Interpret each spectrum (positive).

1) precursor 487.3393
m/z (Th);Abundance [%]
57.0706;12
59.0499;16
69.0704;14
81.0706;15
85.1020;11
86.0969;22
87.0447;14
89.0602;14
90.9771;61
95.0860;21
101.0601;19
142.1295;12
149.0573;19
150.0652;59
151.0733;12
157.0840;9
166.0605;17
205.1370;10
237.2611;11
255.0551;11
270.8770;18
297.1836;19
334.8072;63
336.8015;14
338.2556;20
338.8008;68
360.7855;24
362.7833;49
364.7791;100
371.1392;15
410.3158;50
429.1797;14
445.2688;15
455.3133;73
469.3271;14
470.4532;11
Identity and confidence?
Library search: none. No formula scored well. Small ions: 101.0601 C5H9O2+, 95.0860 C7H11+, 89.0602 C4H9O2+, 87.0447 C4H7O2+, 86.0969 C5H12N+, 81.0706 C6H9+, 69.0704 C5H9+. Often a marker: 86.0969 (leucine or isoleucine immonium); isomers are possible. It comes off at 2938 s.

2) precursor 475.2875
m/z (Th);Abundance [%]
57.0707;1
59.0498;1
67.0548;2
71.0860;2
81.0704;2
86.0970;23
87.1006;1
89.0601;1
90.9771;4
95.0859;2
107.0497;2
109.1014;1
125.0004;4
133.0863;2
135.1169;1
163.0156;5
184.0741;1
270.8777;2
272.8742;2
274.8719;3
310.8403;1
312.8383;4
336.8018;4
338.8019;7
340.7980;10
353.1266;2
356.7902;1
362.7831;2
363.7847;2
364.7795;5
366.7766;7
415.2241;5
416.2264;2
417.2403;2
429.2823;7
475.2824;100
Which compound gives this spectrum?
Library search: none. No formula scored well. Precursor loses CH2O2 to 429.2823. Small ions: 135.1169 C10H15+, 133.0863 C6H13O3+, 109.1014 C8H13+, 107.0497 C7H7O+, 95.0859 C7H11+, 86.0970 C5H12N+, 81.0704 C6H9+, 71.0860 C5H11+, 67.0548 C5H7+, 59.0498 C3H7O+. It comes off at 2940 s.

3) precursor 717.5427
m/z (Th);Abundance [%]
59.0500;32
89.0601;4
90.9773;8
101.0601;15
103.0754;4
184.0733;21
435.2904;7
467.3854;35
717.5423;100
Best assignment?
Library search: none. No formula scored well. Small ions: 103.0754 C5H11O2+, 101.0601 C5H9O2+, 89.0601 C4H9O2+. It comes off at 2940 s.

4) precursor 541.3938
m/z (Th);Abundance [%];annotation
57.0343;11;C3H5O+
57.0706;3;
59.0499;100;C3H7O+
60.0531;2;
69.0707;2;
71.0862;2;
77.0549;1;
81.0705;2;
89.0602;10;C4H9O2+
90.9770;13;
101.0600;18;C5H9O2+
115.0756;2;
117.0911;21;C6H13O2+
123.1159;1;
133.0858;6;C6H13O3+
137.0004;3;
189.1272;1;
274.9536;3;
338.8002;2;
342.7967;2;
355.1350;2;
364.7806;2;
368.7749;5;
369.3161;2;
390.8413;2;
489.9720;2;
Best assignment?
Tentatively PPG (9), CC(O)COC(C)COC(C)COC(C)COC(C)COC(C)COC(C)COC(C)COC(C)CO (C27H56O10, [M+H]+). Class: Organooxygen compounds. Estimated probability 0.63. It comes off at 2940 s.
Ranked candidates for C27H56O10 [M+H]+: PPG (9), CC(O)COC(C)COC(C)COC(C)COC(C)COC(C)COC(C)COC(C)COC(C)CO (0.63); other (0.37)

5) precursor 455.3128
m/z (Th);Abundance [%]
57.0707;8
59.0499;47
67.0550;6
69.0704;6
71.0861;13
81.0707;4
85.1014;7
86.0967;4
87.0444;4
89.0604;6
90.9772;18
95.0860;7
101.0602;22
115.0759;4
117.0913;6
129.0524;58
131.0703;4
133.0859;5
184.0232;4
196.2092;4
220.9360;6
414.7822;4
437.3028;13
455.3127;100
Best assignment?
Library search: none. No formula scored well. Precursor loses H2O to 437.3028. Small ions: 133.0859 C6H13O3+, 131.0703 C6H11O3+, 117.0913 C6H13O2+, 115.0759 C6H11O2+, 101.0602 C5H9O2+, 95.0860 C7H11+, 89.0604 C4H9O2+, 87.0444 C4H7O2+, 86.0967 C5H12N+, 85.1014 C6H13+, 71.0861 C5H11+, 69.0704 C5H9+, 67.0550 C5H7+. It comes off at 2941 s.

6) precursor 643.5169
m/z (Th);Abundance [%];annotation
55.0553;2;
57.0344;1;
57.0709;1;
59.0502;7;C3H7O+
67.0551;4;
69.0708;2;
81.0707;9;C6H9+
83.0863;4;
89.0607;2;
90.9773;3;
91.0549;1;
93.0704;1;
95.0864;9;C7H11+
97.1018;2;
109.1018;7;C8H13+
119.0860;3;
121.1017;2;
123.1176;3;
126.0322;2;
133.1020;3;
147.1174;1;
161.1333;2;
199.0589;1;
199.0930;1;
245.2274;2;
256.2648;4;
262.2538;56;C18H32N+
263.2567;4;
280.2646;21;C18H34NO+
306.2798;1;
366.7800;1;
500.4844;100;C34H62NO+
501.4870;15;
518.4950;29;C34H64NO2+
519.4980;2;
Identity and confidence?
[M+H]+ of C36H71N2O5P; a weak lead is CCCCCCCCCC=CCCC=CC(O)C(COP(=O)(O)CCN)NC(=O)CCCCCCCCCCCCCCC or something close to it. Estimated probability 0.52. It comes off at 2942 s.
Ranked candidates for C36H71N2O5P [M+H]+: CCCCCCCCCC=CCCC=CC(O)C(COP(=O)(O)CCN)NC(=O)CCCCCCCCCCCCCCC (0.38); other (0.62)

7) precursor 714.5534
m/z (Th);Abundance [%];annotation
59.0500;17;C3H7O+
90.9778;4;
95.0861;4;C7H11+
109.1021;3;
250.2540;18;C17H32N+
262.2540;100;C18H32N+
272.2594;5;C16H34NO2+
280.2651;7;C18H34NO+
516.4819;5;
What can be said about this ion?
Probably HexCer 34:2;O3, C40H75NO9, as [M+H]+. Estimated probability 0.73. It comes off at 2943 s.

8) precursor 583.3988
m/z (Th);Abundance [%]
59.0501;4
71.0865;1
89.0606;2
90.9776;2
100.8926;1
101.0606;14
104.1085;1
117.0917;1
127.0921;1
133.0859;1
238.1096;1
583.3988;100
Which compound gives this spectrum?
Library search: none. No formula scored well. Small ions: 133.0859 C6H13O3+, 117.0917 C6H13O2+. It comes off at 2944 s.

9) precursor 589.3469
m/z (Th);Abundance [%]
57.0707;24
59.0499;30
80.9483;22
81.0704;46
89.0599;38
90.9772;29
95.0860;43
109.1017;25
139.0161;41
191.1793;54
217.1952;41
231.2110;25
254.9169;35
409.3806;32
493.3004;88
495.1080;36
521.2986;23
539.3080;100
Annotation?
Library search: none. No formula scored well. Small ions: 109.1017 C8H13+, 95.0860 C7H11+, 89.0599 C4H9O2+, 81.0704 C6H9+. Often a marker: 89.0599 (polyethylene glycol unit); isomers are possible. It comes off at 2945 s.

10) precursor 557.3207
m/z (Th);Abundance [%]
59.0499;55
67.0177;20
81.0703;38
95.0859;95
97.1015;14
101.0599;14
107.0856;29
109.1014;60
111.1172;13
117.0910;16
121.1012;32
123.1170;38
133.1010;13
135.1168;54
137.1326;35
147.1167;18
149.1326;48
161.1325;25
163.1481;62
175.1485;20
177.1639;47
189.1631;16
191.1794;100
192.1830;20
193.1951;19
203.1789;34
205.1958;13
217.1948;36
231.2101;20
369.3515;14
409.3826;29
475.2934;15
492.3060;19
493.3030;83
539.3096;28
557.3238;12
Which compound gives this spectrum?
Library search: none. No formula scored well. Small ions: 163.1481 C12H19+, 161.1325 C12H17+, 149.1326 C11H17+, 147.1167 C11H15+, 137.1326 C10H17+, 135.1168 C10H15+, 123.1170 C9H15+, 121.1012 C9H13+, 117.0910 C6H13O2+, 111.1172 C8H15+, 109.1014 C8H13+, 107.0856 C8H11+, 101.0599 C5H9O2+, 97.1015 C7H13+, 95.0859 C7H11+, 81.0703 C6H9+, 67.0177 C4H3O+. It comes off at 2945 s.

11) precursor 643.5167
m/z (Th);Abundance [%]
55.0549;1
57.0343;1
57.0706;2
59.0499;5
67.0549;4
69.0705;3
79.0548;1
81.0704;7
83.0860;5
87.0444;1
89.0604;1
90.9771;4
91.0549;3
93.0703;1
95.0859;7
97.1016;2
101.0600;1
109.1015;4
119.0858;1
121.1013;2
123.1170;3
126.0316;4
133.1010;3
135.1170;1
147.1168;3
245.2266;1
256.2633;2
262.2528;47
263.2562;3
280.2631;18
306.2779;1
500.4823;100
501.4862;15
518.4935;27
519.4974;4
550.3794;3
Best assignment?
Composition C36H72N2O5P+; not identified further. It comes off at 2947 s.

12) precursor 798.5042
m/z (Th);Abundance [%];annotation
59.0498;6;C3H7O+
86.0970;40;C5H12N+
93.0704;4;
131.0856;4;C10H11+
146.9815;92;C2H5NaO4P+
155.9063;4;
184.0736;30;
231.8411;3;
255.9440;4;
319.8381;3;
330.3456;4;
352.9845;15;
354.2321;8;
414.1660;4;C17H30NNaO7P+
507.8555;4;
593.4550;5;
615.4366;100;C32H65NaO7P+
616.4420;6;
What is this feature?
C44H74NNaO8P+; most likely C44H74NO8P as [M+Na]+. No structure assigned. Class: Glycerophospholipids. Estimated probability 0.90. It comes off at 2947 s.

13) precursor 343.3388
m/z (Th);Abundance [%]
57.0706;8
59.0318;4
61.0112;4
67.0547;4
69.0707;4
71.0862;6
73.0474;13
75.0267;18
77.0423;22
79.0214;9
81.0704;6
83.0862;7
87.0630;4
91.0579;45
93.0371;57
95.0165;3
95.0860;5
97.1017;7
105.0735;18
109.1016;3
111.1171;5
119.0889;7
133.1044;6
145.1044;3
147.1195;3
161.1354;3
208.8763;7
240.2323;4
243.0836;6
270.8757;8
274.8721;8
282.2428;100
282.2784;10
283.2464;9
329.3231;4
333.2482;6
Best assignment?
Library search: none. No formula scored well. Small ions: 111.1171 C8H15+, 97.1017 C7H13+, 83.0862 C6H11+, 81.0704 C6H9+, 71.0862 C5H11+, 57.0706 C4H9+. It comes off at 2948 s.

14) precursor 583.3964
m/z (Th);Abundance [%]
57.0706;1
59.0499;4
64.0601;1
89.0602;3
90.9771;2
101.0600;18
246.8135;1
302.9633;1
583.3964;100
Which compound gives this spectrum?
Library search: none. Formula candidates: C29H60O9P+, score 0.40. Small ions: 101.0600 C5H9O2+, 89.0602 C4H9O2+. Often a marker: 89.0602 (polyethylene glycol unit); isomers are possible. It comes off at 2949 s.

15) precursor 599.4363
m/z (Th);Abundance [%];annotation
51.9116;3;
57.0341;7;C3H5O+
59.0499;100;C3H7O+
64.9325;3;
71.9518;3;
80.9481;5;
89.0599;6;C4H9O2+
90.9770;12;
101.0601;27;C5H9O2+
115.0751;4;C6H11O2+
117.0910;14;C6H13O2+
133.0861;4;C6H13O3+
137.9028;3;
204.0783;4;
205.0089;3;
266.0761;3;
438.6749;4;
487.6765;4;
Best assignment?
[M+H]+ of C30H62O11; a weak lead is CC(O)COC(C)COC(C)COC(C)COC(C)COCC(C)OCC(C)OCC(C)OCC(C)OCC(C)O or something close to it. Class: Organooxygen compounds. Estimated probability 0.52. It comes off at 2950 s.
Ranked candidates for C30H62O11 [M+H]+: PPG (10), CC(O)COC(C)COC(C)COC(C)COC(C)COC(C)COC(C)COC(C)COC(C)COC(C)CO (0.30); CC(O)COC(C)COC(C)COC(C)COC(C)COCC(C)OCC(C)OCC(C)OCC(C)OCC(C)O (0.13); other (0.57)

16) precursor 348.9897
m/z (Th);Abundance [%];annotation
55.0547;4;
57.0705;7;C4H9+
59.0498;4;
69.0704;12;C5H9+
79.1152;3;
83.0861;12;C6H11+
95.0860;6;C7H11+
97.1014;6;C7H13+
109.1015;6;C8H13+
111.1173;4;
121.1015;3;
135.1167;3;
139.0153;49;
170.9828;3;
196.9735;21;
203.9404;3;
212.8717;4;
214.8696;4;
215.0239;6;
272.8741;12;
272.9819;100;C6H13Cl2NaO4P+ (loss of C3H5Cl)
274.8719;5;
276.8697;4;
278.7990;3;
294.8624;5;
313.0117;7;
340.7982;12;
345.1541;3;
347.1657;5;
348.9905;69;C9H18Cl3NaO4P+ precursor
Annotation?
Likely Tris(1-chloro-2-propyl)phosphate, CC(CCl)OP(=O)(OC(C)CCl)OC(C)CCl or a close isomer (C9H18Cl3O4P, [M+Na]+). Class: Organic phosphoric acids and derivatives. Estimated probability 0.76. It comes off at 2951 s.
Ranked candidates for C9H18Cl3O4P [M+Na]+: Tris(1-chloro-2-propyl)phosphate, CC(CCl)OP(=O)(OC(C)CCl)OC(C)CCl (0.29); Tris(3-chloropropyl) phosphate, O=P(OCCCCl)(OCCCCl)OCCCCl (0.05); bis(1-chloropropan-2-yl) 2-chloropropyl phosphate, CC(Cl)COP(=O)(OC(C)CCl)OC(C)CCl (0.04); Tris(2-chloropropyl) phosphate, CC(Cl)COP(=O)(OCC(C)Cl)OCC(C)Cl (0.03); other (0.59)

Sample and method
Sample origin: Bathymodiolus childressi
Acquired on: Q Exactive
Preparation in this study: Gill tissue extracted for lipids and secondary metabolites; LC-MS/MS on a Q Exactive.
Material: gill tissue
Study: Bathymodiolus comp
Tags: metabolomics
Repository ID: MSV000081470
